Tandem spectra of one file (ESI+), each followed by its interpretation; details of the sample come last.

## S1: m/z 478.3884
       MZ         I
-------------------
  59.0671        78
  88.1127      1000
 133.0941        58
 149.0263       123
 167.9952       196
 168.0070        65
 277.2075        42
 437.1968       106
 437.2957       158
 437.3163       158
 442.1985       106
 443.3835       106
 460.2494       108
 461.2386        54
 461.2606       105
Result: The ion is C29H52NO4+. This scan alone may not settle the call. tR 3.2 min.

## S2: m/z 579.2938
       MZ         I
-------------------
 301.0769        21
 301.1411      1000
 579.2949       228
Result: Tentative composition C32H44NaO8+. Confidence 0.68. tR 3.2 min.
Annotated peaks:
301.1411 C16H22NaO4+
579.2949 C32H44NaO8+ precursor

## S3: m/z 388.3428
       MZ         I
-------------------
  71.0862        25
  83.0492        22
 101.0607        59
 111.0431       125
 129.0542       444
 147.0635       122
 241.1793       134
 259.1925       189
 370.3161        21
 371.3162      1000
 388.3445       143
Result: Likely Di(2-ethylhexyl) adipate, CCCCC(CC)COC(=O)CCCCC(=O)OCC(CC)CCCC (C22H42O4, [M+NH4]+). Likely class: Fatty Acyls. Confidence 0.85. tR 3.4 min.
Structure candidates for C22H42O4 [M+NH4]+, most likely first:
Di(2-ethylhexyl) adipate, CCCCC(CC)COC(=O)CCCCC(=O)OCC(CC)CCCC, p=0.85
Dioctyl adipate, CCCCCCCCOC(=O)CCCCC(=O)OCCCCCCCC, p=0.07
not listed, p=0.08
Annotated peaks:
101.0607 C5H9O2+
111.0431 C6H7O2+
129.0542 C6H9O3+
371.3162 C22H43O4+ loss of NH3
388.3445 C22H46NO4+ precursor

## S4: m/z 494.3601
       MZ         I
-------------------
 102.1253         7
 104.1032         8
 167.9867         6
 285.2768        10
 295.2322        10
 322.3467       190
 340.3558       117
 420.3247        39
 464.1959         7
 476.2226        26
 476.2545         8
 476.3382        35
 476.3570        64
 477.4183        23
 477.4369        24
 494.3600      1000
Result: A weak lead: LPE O-20:1, C25H52NO6P, [M+H]+. This scan alone may not settle the call. Confidence 0.68. tR 3.8 min.
Annotated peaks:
322.3467 C22H44N+ loss of C3H9O6P
340.3558 C22H46NO+ loss of C3H7O5P
420.3247 C22H47NO4P+ loss of C3H6O2
494.3600 C25H53NO6P+ precursor

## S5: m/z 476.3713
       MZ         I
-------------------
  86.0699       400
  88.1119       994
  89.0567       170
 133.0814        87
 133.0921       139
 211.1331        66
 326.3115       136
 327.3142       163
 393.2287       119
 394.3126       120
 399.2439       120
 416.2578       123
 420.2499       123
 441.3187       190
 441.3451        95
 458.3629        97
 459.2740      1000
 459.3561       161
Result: By mass alone: 88.1119 C5H14N+. tR 3.5 min.

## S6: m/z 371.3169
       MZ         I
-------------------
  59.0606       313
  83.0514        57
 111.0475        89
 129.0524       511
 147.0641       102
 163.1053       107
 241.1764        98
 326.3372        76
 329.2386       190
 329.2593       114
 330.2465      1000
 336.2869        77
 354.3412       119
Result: Tentative composition C22H43O4+. tR 3.3 min.

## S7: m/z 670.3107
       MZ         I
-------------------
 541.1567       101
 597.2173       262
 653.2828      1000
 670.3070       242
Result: Precursor loses NH3 to 653.2828. Formula candidates: C36H43F3N3O6+ (score 0.11, explains 100%). tR 3.7 min.

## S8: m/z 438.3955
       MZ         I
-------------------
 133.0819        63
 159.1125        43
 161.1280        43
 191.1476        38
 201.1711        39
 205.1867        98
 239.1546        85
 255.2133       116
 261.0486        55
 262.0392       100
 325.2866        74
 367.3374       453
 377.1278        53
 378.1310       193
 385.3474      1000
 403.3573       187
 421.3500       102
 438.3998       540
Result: Precursor loses H2O + NH3 to 403.3573. Formula candidates: C27H52NO3+ (score 0.48, explains 38%). tR 3.2 min.

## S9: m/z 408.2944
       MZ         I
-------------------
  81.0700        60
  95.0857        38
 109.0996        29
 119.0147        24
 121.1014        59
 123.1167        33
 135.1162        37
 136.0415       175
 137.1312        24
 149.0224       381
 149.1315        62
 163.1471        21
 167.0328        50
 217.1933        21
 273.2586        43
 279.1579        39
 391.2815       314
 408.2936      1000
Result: Tentative composition C24H42NO2S+. tR 3.4 min.

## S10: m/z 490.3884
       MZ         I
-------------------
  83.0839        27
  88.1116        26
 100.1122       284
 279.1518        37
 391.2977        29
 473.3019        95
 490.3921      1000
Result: Tentative composition C30H52NO4+. This scan alone may not settle the call. Confidence 0.61. tR 3.8 min.
Structure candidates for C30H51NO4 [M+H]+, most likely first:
CCCCCCNC(=O)CCC(C)C1CCC2C3C(O)CC4CC(O)CCC4(C)C3CC(=O)C12C (in silico), p=0.07
CC(CCC(=O)NC1CCCCC1)C1CCC2C3C(O)CC4CC(O)CCC4(C)C3CC(O)C12C, p=0.05
not listed, p=0.88
Annotated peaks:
88.1116 C5H14N+
100.1122 C6H14N+
391.2977 C28H39O+ loss of C2H13NO3
490.3921 C30H52NO4+ precursor

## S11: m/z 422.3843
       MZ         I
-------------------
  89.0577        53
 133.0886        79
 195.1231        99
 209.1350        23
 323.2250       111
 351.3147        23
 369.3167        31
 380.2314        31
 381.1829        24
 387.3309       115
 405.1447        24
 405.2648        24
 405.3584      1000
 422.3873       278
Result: Tentative composition C23H52NO5+. This spectrum alone may not be enough to confirm it. Confidence 0.54. tR 3.2 min.
Structure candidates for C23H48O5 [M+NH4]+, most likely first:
2-[2-[2-(2-pentadecoxyethoxy)ethoxy]ethoxy]ethanol, CCCCCCCCCCCCCCCOCCOCCOCCOCCO, p=0.22
not listed, p=0.78
Annotated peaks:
195.1231 C8H19O5+
405.3584 C23H49O5+ loss of NH3
422.3873 C23H52NO5+ precursor

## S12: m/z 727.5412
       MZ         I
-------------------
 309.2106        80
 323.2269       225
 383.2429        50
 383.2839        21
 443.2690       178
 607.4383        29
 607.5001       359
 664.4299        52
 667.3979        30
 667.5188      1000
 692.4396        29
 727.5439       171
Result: Precursor loses C2H4O2 to 667.5188. Formula candidates: C40H76N2O7P+ (score 0.12, explains 81%). tR 3.3 min.

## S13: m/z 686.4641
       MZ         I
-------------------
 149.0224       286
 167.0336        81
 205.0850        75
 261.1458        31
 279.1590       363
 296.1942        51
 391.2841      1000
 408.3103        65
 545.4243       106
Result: Tentative composition C40H64NO8+. This ion alone may not settle the call. Confidence 0.78. tR 3.6 min.
Annotated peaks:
149.0224 C8H5O3+
167.0336 C8H7O4+
205.0850 C12H13O3+
279.1590 C16H23O4+
391.2841 C24H39O4+
408.3103 C24H42NO4+
545.4243 C37H55NO2+•

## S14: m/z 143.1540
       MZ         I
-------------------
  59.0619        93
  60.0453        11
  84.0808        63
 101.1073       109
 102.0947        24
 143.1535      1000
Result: Ion C8H19N2+, likely [M+H]+ of C8H18N2; structure open. Likely class: Organonitrogen compounds. Confidence 0.87. tR 3.4 min.
Structure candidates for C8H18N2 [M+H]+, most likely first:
N,N'-di(propan-2-yl)ethene-1,2-diamine, CC(C)NC=CNC(C)C, p=0.06
N,N'-di(propan-2-yl)ethanimidamide, CC(=NC(C)C)NC(C)C, p=0.06
not listed, p=0.88
Annotated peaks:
84.0808 C5H10N+ loss of C3H9N
101.1073 C5H13N2+ loss of C3H6
143.1535 C8H19N2+ precursor

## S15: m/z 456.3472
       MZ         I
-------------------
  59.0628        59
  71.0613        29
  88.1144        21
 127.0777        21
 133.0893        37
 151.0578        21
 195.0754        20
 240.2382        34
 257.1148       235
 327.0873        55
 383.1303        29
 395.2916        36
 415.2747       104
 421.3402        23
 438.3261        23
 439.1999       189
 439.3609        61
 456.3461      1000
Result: Tentative composition C27H47NNaO3+. This ion alone may not settle the call. tR 3.1 min.

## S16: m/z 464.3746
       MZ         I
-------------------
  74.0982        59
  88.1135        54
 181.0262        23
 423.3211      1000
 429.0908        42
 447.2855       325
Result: Tentative composition C28H50NO4+. This scan alone may not settle the call. Much of the strong signal is not assigned to this ion. tR 3.7 min.

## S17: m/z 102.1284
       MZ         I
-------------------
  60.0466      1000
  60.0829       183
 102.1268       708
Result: Tentative composition C6H16N+. tR 3.4 min.

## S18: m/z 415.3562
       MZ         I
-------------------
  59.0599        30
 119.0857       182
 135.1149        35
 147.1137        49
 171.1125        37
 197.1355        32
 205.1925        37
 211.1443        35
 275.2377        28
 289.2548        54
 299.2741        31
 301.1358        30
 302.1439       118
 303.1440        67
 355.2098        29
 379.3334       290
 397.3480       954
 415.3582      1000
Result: Ion C28H47O2+, likely [M+H]+ of C28H46O2; structure open. Confidence 0.75. tR 3.7 min.
Annotated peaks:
119.0857 C9H11+
379.3334 C28H43+ loss of 2 H2O
397.3480 C28H45O+ loss of H2O
415.3582 C28H47O2+ precursor

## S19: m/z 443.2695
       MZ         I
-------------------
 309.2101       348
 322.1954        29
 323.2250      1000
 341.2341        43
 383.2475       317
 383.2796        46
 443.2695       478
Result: Precursor loses C2H4O2 to 383.2475. Formula candidates: C21H39N4O4S+ (score 0.12, explains 100%). tR 3.2 min.

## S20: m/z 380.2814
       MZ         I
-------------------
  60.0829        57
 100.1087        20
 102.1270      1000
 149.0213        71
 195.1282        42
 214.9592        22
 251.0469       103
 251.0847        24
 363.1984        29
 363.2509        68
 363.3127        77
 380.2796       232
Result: By mass alone: 102.1270 C6H16N+. Formula candidates: C22H38NO4+ (score 0.34, explains 33%). tR 3.4 min.

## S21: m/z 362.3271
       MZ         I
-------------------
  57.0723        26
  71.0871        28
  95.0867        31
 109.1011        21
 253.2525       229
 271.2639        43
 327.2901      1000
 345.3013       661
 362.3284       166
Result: Probably MG 17:0, C20H40O4, as [M+NH4]+. Confidence 0.83. tR 3.1 min.
Annotated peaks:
253.2525 C17H33O+ loss of C3H11NO3
271.2639 C17H35O2+ loss of C3H9NO2
327.2901 C20H39O3+ loss of H2O + NH3
345.3013 C20H41O4+ loss of NH3
362.3284 C20H44NO4+ precursor

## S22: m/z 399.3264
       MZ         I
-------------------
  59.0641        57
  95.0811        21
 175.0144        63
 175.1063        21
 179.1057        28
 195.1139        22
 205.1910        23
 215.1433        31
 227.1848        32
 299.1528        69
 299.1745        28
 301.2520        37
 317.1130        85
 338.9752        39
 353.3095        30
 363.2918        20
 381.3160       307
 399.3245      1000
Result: Tentative composition C27H43O2+. Confidence 0.85. tR 3.4 min.
Structure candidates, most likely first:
CC(C)C(O)CCC(C)C1CC(=O)C2=C3CCC4CC(O)CCC4(C)C3CCC21C as [M+H-H2O]+, p=0.10
CC(C)CCCC(C)C1CCC2C3=CC=C4CC(O)C5OC5C4(C)C3CCC21C as [M+H]+, p=0.09
7alpha,24-dihydroxycholest-4-en-3-one, CC(C)C(O)CCC(C)C1CCC2C3C(O)CC4=CC(=O)CCC4(C)C3CCC12C as [M+H-H2O]+, p=0.05
CC(C)CCCC(C)C1CCC2C3C=CC4=CC(=O)CC(O)C4(C)C3CCC12C as [M+H]+, p=0.03
not listed, p=0.73
Annotated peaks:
179.1057 C11H15O2+
215.1433 C15H19O+ loss of C12H24O
301.2520 C21H33O+ loss of C6H10O
381.3160 C27H41O+ loss of H2O
399.3245 C27H43O2+ precursor

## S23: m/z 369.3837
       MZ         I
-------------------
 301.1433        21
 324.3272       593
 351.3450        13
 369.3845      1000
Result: Formula candidates: C23H49N2O+ (score 0.44, explains 49%). tR 3.3 min.

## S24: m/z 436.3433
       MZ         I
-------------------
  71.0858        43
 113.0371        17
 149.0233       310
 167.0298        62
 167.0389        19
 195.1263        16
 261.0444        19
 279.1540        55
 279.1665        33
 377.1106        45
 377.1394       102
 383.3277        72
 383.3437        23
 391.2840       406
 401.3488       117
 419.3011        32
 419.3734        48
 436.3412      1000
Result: Ion C26H46NO4+, likely [M+NH4]+ of C26H42O4; structure open. This scan alone may not settle the call. Confidence 0.77. tR 3.4 min.
Annotated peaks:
71.0858 C5H11+
149.0233 C8H5O3+
391.2840 C24H39O4+ loss of C2H7N
436.3412 C26H46NO4+ precursor

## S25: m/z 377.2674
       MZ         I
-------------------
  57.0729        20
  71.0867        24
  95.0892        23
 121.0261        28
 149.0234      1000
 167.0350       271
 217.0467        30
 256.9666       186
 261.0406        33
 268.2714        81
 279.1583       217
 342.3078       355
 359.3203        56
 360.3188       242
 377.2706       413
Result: Ion C23H37O4+, likely [M+H]+ of C23H36O4; structure open. Likely class: Benzene and substituted derivatives. Confidence 0.99. tR 3.7 min.
Structure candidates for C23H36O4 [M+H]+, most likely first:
2-O-heptan-2-yl 1-O-octyl benzene-1,2-dicarboxylate, CCCCCCCCOC(=O)c1ccccc1C(=O)OC(C)CCCCC, p=0.21
CCCCCCCCOC(=O)c1ccccc1C(=O)OC(C)CCC(C)C, p=0.10
CCCCCCCCOC(=O)c1ccccc1C(=O)OC(C(C)C)C(C)C, p=0.05
2-pentadecoxycarbonylbenzoic acid, CCCCCCCCCCCCCCCOC(=O)c1ccccc1C(=O)O, p=0.05
not listed, p=0.59
Annotated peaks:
149.0234 C8H5O3+
167.0350 C8H7O4+
279.1583 C16H23O4+ loss of C7H14
377.2706 C23H37O4+ precursor

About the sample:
Method: positive mode QTOF
Run type: pooled QC
Title: Metabolomics Workbench ST000680 - GNPS - Functional genomics study on Non Alcoholic fatty liver disease (NAFLD) - part III
